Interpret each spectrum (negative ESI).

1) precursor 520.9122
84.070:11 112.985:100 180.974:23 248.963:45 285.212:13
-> Likely inorganic or metal-containing ion. Confidence 0.80. Retention time: 17.8 min. Collision energy 25.

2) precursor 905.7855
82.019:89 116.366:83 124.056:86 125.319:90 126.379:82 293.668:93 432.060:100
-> Best ion formula, uncertain: C56H105O8-. This scan alone may not settle the call. Much of the strong signal is not assigned to this ion. Retention time: 17.8 min. Collision energy 25.

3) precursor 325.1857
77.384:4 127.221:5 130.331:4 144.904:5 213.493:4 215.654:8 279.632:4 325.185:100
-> Best ion formula, uncertain: C18H29O3S-. This scan alone may not settle the call. Retention time: 17.8 min. Collision energy 25.

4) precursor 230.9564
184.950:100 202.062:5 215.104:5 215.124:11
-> Likely inorganic or metal-containing ion. This scan alone may not settle the call. Confidence 0.78. Retention time: 17.8 min. Collision energy 25.

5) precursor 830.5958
79.432:18 85.447:19 98.187:20 232.161:18 281.250:100[C18H33O2-] 570.932:20
-> A weak lead: PC 36:2, C44H84NO8P, [M+HCOO]-. Confidence 0.64. Retention time: 17.8 min. Collision energy 25.

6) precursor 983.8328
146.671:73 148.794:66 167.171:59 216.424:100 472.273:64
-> Best ion formula, uncertain: C62H111O8-. This scan alone may not settle the call. Much of the strong signal is not assigned to this ion. Retention time: 17.9 min. Collision energy 25.

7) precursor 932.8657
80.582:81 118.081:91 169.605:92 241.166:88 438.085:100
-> Best ion formula, uncertain: C59H114NO6-. This scan alone may not settle the call. Much of the strong signal is not assigned to this ion. The spectrum may be mixed. Retention time: 17.9 min. Collision energy 25.

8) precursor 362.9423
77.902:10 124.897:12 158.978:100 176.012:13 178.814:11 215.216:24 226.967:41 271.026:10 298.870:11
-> Likely inorganic or metal-containing ion. This scan alone may not settle the call. Confidence 0.78. Retention time: 17.9 min. Collision energy 25.

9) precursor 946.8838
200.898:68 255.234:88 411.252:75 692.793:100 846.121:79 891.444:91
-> Ion formula C60H116NO6-; adduct and structure open. This scan alone may not settle the call. Retention time: 17.9 min. Collision energy 25.

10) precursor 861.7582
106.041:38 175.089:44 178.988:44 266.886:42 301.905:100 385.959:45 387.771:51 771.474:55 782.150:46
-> Best ion formula, uncertain: C54H101O7-. This scan alone may not settle the call. Much of the strong signal is not assigned to this ion. Retention time: 17.9 min. Collision energy 25.

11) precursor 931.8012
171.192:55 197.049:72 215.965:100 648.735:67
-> Best ion formula, uncertain: C58H107O8-. This scan alone may not settle the call. Much of the strong signal is not assigned to this ion. Retention time: 17.9 min. Collision energy 25.

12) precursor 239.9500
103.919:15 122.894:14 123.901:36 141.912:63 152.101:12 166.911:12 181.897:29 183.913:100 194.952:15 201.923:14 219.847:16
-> Likely inorganic or metal-containing ion. Confidence 0.80. Retention time: 17.9 min. Collision energy 25.

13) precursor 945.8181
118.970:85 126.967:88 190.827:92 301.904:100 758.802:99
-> Best ion formula, uncertain: C59H109O8-. This scan alone may not settle the call. Much of the strong signal is not assigned to this ion. Retention time: 17.9 min. Collision energy 25.

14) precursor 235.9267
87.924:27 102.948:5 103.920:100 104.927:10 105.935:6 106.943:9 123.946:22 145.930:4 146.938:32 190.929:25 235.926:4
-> Likely inorganic or metal-containing ion. Confidence 0.80. Retention time: 17.9 min. Collision energy 25.

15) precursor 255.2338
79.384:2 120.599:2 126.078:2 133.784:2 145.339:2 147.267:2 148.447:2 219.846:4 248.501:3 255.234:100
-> Best ion formula, uncertain: C16H31O2-. This scan alone may not settle the call. Retention time: 17.9 min. Collision energy 25.

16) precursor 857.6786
85.006:17[H6O3P-] 90.108:18 256.221:22 285.295:20 419.002:23 716.646:23 751.124:25 797.659:100[C46H90N2O6P- loss of C2H4O2]
-> Likely the lipid SM 41:2;O2 (C46H91N2O6P, [M+CH3COO]-). Confidence 0.71. Retention time: 17.9 min. Collision energy 25.

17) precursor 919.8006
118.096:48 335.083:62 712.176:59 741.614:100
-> Best ion formula, uncertain: C57H107O8-. Much of the strong signal is not assigned to this ion. Retention time: 18.0 min. Collision energy 25.

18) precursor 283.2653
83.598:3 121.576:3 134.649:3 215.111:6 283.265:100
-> Best ion formula, uncertain: C18H35O2-. This scan alone may not settle the call. Retention time: 18.0 min. Collision energy 25.

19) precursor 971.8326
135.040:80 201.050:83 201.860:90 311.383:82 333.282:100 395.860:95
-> C61H111O8-; most likely C60H110O6 as [M+HCOO]-. No structure assigned. Much of the strong signal is not assigned to this ion. Retention time: 18.0 min. Collision energy 25.

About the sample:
Organism: Homo sapiens
MS platform: ABI Sciex 6600 TripleTOF
Strain: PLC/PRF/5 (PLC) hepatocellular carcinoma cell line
Material: Cultured cells
Genotype: circLARP2 knockout
Sample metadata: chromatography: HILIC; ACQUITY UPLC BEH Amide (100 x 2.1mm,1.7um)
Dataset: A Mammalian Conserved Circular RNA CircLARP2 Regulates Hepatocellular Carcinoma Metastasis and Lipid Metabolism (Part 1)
